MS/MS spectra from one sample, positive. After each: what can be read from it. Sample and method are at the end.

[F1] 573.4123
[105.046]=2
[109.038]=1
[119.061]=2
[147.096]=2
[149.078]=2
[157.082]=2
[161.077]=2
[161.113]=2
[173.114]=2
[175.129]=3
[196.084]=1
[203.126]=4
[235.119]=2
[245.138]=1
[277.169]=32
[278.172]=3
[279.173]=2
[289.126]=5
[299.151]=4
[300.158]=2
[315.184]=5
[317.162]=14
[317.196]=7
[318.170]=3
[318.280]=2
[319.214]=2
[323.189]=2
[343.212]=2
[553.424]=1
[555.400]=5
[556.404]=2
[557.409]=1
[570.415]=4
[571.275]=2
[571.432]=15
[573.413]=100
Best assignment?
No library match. No formula scored well. Neutral losses: H2O to 555.400. By mass alone: 119.061 C7H7N2+. Eluted at 584 s.

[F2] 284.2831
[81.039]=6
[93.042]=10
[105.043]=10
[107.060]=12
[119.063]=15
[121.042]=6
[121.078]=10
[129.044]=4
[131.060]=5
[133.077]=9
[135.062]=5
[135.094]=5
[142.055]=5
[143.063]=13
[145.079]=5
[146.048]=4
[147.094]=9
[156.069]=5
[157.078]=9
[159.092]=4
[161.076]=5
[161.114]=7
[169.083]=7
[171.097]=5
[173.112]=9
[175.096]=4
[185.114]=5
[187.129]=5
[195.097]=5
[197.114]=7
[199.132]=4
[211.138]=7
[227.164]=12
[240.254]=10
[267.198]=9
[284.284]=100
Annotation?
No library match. No formula scored well. Eluted at 481 s.

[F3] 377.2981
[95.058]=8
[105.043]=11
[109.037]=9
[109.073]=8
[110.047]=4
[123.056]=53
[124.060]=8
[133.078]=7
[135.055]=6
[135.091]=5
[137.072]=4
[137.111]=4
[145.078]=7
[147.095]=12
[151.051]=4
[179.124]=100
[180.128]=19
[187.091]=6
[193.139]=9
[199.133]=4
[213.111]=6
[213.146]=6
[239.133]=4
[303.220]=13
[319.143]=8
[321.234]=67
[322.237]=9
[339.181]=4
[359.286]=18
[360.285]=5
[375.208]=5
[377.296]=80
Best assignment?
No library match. No formula scored well. Neutral losses: H2O to 359.286, C4H8 to 321.234. Eluted at 484 s.

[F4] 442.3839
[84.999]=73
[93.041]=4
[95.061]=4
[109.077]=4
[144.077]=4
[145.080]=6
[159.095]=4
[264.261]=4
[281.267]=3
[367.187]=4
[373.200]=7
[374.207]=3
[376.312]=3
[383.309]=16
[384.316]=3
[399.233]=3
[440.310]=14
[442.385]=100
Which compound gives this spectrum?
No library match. No formula scored well. Neutral losses: C3H9N to 383.309. By mass alone: 144.077 C5H10N3O2+, 95.061 C5H7N2+. Eluted at 426 s.

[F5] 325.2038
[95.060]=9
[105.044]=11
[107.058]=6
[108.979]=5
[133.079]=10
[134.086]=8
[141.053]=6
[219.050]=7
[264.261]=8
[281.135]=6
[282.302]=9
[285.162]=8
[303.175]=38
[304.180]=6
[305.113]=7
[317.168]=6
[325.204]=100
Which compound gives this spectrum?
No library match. No formula scored well. By mass alone: 105.044 C6H5N2+, 95.060 C5H7N2+. Eluted at 408 s.

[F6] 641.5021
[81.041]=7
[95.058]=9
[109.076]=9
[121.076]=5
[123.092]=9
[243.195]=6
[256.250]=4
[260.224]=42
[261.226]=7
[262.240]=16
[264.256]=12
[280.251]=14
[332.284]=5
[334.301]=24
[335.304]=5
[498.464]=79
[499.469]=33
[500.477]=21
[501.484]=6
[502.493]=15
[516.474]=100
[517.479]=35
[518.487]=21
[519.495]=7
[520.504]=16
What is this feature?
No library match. No formula scored well. By mass alone: 123.092 C7H11N2+, 109.076 C6H9N2+. Eluted at 510 s.

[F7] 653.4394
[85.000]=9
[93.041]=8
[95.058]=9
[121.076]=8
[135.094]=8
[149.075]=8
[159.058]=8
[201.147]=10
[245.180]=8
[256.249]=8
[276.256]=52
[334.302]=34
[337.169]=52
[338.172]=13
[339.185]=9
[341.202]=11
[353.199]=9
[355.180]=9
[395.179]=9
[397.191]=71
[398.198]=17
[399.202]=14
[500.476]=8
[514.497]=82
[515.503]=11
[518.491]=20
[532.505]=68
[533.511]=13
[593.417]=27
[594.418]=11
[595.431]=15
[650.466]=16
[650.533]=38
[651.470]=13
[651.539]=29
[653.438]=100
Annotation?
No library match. No formula scored well. Neutral losses: C2H4O2 to 593.417. By mass alone: 121.076 C7H9N2+. Eluted at 574 s.

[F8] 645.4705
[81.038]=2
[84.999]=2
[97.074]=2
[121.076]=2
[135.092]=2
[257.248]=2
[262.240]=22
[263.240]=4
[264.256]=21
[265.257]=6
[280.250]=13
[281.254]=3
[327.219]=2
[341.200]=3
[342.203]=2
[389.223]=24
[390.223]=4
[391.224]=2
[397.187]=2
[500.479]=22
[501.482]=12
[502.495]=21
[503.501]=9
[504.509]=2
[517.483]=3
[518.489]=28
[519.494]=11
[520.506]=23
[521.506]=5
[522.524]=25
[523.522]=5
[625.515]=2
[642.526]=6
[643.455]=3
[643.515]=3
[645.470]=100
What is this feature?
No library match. No formula scored well. By mass alone: 135.092 C8H11N2+, 121.076 C7H9N2+. Eluted at 523 s.

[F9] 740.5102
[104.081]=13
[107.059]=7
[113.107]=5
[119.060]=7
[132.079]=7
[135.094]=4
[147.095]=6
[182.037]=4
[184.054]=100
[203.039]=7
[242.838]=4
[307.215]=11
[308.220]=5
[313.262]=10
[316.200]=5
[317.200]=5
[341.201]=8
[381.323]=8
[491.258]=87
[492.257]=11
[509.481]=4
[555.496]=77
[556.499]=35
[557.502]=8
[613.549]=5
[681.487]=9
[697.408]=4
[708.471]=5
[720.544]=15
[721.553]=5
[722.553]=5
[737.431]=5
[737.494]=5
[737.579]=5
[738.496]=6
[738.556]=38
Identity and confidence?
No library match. No formula scored well. By mass alone: 119.060 C7H7N2+, 113.107 C6H13N2+, 104.081 C3H10N3O+. Eluted at 501 s.

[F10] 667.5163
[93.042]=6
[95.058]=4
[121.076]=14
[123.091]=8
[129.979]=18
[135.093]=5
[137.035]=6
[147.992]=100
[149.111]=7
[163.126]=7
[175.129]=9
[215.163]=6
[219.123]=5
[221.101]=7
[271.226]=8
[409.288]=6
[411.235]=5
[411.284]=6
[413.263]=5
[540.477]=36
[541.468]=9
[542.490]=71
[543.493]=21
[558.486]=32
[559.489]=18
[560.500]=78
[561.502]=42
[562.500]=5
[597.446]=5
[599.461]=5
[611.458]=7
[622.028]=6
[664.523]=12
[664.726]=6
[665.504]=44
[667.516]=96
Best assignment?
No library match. No formula scored well. By mass alone: 123.091 C7H11N2+, 121.076 C7H9N2+. Eluted at 597 s.

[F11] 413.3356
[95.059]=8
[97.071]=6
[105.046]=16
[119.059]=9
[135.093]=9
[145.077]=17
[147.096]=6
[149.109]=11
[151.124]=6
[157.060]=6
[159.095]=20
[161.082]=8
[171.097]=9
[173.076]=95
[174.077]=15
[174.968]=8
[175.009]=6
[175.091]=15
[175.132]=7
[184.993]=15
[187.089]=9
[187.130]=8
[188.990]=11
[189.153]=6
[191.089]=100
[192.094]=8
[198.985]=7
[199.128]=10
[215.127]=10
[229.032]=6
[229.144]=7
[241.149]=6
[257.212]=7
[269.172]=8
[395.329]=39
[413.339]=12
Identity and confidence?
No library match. No formula scored well. By mass alone: 157.060 C6H9N2O3+. Eluted at 483 s.

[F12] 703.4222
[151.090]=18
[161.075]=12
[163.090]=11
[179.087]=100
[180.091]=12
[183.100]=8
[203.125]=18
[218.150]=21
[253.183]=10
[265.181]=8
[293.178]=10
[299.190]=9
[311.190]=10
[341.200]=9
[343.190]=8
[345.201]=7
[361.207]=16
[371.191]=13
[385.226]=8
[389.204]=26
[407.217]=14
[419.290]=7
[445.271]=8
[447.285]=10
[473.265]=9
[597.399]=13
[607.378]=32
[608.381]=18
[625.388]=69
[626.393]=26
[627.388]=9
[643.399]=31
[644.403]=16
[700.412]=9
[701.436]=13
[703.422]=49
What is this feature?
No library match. No formula scored well. Neutral losses: C2H4O2 to 643.399. Eluted at 439 s.

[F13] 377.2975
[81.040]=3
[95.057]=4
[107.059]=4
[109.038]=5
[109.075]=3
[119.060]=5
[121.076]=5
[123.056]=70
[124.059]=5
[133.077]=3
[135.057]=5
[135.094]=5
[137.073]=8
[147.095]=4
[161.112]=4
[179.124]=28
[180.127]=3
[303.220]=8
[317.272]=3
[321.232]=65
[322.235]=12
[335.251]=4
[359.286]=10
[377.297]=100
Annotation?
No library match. No formula scored well. Neutral losses: H2O to 359.286. By mass alone: 121.076 C7H9N2+, 119.060 C7H7N2+. Eluted at 419 s.

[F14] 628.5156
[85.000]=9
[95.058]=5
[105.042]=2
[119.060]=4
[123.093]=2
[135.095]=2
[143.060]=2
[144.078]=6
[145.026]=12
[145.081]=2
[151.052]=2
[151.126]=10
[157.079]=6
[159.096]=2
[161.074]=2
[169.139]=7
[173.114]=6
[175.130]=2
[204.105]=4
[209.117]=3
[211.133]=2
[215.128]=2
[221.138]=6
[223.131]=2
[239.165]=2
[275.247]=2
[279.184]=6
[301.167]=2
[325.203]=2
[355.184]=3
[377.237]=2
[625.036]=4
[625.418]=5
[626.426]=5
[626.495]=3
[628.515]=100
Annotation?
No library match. No formula scored well. By mass alone: 143.060 C9H7N2+, 119.060 C7H7N2+. Eluted at 493 s.

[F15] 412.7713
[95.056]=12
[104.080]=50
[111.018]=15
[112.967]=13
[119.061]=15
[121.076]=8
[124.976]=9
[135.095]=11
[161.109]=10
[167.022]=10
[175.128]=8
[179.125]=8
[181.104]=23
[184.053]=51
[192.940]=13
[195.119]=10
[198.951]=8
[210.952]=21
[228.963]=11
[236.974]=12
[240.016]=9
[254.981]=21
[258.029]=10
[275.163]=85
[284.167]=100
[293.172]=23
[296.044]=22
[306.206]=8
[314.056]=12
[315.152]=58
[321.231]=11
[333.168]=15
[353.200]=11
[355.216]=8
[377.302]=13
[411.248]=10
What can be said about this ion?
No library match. No formula scored well. By mass alone: 121.076 C7H9N2+, 119.061 C7H7N2+. Eluted at 383 s.

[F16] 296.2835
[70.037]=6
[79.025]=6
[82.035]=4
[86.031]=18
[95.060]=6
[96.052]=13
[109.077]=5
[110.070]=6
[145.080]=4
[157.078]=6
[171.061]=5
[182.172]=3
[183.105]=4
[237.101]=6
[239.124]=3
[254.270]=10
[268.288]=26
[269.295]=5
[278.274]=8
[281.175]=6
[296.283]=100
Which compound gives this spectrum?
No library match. No formula scored well. Neutral losses: H2O to 278.274, CO to 268.288. Eluted at 483 s.

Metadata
Organism or sample type: Sarcophyton glaucum
Mass spectrometer: maXis
Method: C18 reverse phase, ESI positive, maXis
Material: soft coral, dried
Extract: dichloromethane-methanol (1:1)
Setting: marine, 5-30 m depth
Title: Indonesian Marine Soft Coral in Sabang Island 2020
